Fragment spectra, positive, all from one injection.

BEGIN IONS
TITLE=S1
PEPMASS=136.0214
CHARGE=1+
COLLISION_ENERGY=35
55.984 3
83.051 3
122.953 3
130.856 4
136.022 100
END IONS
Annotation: Reads as inorganic or metal-containing ion. Estimated probability 0.65. RT = 27.0 min

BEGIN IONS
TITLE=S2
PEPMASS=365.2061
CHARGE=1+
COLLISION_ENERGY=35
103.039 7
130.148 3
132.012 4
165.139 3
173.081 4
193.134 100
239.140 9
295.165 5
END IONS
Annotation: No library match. Ranked ion formulas (unconfirmed): C19H29N2O5+, score 0.79. Top candidate: [M+H]+ of C19H28N2O5. Under C19H29N2O5+: fragment formulas: 295.165 C15H23N2O4+, 239.140 C12H19N2O3+, 193.134 C11H17N2O+, 173.081 C8H13O4+, 103.039 C4H7O3+. RT = 27.9 min

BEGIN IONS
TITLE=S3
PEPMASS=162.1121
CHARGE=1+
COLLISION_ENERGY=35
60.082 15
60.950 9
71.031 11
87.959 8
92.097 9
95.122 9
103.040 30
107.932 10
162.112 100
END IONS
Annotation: Ion formula C7H16NO3+; adduct and structure open. RT = 28.0 min

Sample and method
Organism or sample type: Mus musculus
Mass spectrometer: Thermo Q Exactive Orbitrap
Study design: Atlas of fetal mouse metabolism during mid-to-late gestation in normal and diabetic (Akita) pregnancy using 13C-glucose infusion. Fetal tissues were harvested at several embryonic days and infusion time points. This dataset covers placenta samples from wild type and Akita dams.
Run details: material: placenta; genotype: wild type; method: HILIC, polarity switching, 13C-glucose tracing; chromatography: HILIC; SeQuant ZIC-HILIC (150 x 2.1mm,5um)
Dataset: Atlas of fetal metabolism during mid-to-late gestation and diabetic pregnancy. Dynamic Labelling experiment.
